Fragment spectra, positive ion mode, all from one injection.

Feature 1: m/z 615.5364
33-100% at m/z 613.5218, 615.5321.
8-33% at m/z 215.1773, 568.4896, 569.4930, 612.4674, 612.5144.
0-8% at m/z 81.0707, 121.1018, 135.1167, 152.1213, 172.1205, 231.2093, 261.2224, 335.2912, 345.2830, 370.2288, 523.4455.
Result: Best ion formula, uncertain: C40H71O4+. A better scan would help confirm this. Retention 823 s.

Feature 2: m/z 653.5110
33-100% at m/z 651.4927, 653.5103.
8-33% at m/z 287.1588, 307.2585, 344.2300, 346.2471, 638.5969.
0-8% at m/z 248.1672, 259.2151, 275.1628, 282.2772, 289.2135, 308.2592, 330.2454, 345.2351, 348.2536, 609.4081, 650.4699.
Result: Best ion formula, uncertain: C40H70NaO5+. This ion alone may not settle the call. Retention 824 s.

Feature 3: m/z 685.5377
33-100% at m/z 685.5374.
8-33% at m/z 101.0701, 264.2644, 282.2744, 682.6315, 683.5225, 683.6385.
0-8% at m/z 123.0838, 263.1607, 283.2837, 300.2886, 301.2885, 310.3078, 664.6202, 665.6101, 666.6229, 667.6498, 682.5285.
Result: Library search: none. No confident formula. Fragments with one fitting formula: 101.0701 C4H9N2O+. Retention 824 s.

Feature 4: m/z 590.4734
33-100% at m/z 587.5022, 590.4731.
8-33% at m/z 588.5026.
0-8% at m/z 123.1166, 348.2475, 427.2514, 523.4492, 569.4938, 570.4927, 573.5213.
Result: Best ion formula, uncertain: C34H65NNaO5+. Retention 825 s.

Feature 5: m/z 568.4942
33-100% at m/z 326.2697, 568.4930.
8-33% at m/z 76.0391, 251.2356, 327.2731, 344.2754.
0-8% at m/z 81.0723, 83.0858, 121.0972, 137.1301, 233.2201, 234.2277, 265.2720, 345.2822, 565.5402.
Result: [M+H]+ of C34H65NO5; a weak lead is CC(C)CCCCCCCCCCCC(=O)OC(CCCCCCCCCCCC(C)C)CC(=O)NCC(=O)O or something close to it. Class: Carboxylic acids and derivatives. Retention 825 s.
Peak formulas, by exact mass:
  m/z 568.4930 C34H66NO5+ (precursor)
  m/z 344.2754 C19H38NO4+
  m/z 326.2697 C19H36NO3+
  m/z 251.2356 C17H31O+
  m/z 83.0858 C6H11+
  m/z 76.0391 C2H6NO2+
Candidates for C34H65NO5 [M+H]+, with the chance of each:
  0.53 CC(C)CCCCCCCCCCCC(=O)OC(CCCCCCCCCCCC(C)C)CC(=O)NCC(=O)O
  0.05 CCCCCCCCCCCCCCC(CC(=O)NCC(=O)O)OC(=O)CCCCCCCCCCCC(C)C
  0.42 other

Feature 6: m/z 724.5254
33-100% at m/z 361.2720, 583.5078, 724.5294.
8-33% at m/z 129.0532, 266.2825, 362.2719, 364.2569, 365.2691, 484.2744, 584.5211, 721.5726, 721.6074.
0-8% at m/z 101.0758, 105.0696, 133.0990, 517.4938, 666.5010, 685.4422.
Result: A weak lead: PE O-36:5, C41H74NO7P, [M+H]+. Retention 826 s.
Peak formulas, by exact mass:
  m/z 724.5294 C41H75NO7P+ (precursor)
  m/z 583.5078 C39H67O3+
  m/z 517.4938 C35H65O2+
  m/z 365.2691 C22H37O4+
  m/z 364.2569 C18H39NO4P+
  m/z 361.2720 C23H37O3+
  m/z 266.2825 C18H36N+
  m/z 129.0532 C6H9O3+
  m/z 105.0696 C8H9+

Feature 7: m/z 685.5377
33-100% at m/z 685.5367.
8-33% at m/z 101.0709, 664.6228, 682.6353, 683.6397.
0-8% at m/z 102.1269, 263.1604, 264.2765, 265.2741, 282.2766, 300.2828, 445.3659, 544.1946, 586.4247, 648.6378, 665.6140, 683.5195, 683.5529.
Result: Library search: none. No confident formula. Fragments with one fitting formula: 102.1269 C6H16N+, 101.0709 C4H9N2O+. Retention 826 s.

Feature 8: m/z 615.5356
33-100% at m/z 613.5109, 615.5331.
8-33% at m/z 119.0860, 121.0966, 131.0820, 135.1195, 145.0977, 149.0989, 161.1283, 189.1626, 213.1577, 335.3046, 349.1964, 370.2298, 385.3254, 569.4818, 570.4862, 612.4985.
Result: Best ion formula, uncertain: C40H71O4+. A better scan would help confirm this. Retention 828 s.

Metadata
Species: Mus musculus
Instrument: maXis
Preparation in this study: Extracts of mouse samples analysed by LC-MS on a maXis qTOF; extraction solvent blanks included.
This injection: genotype: wild type; model: MUP-uPA
Data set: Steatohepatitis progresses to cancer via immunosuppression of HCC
Tags: HCC, NAFLD, NASH
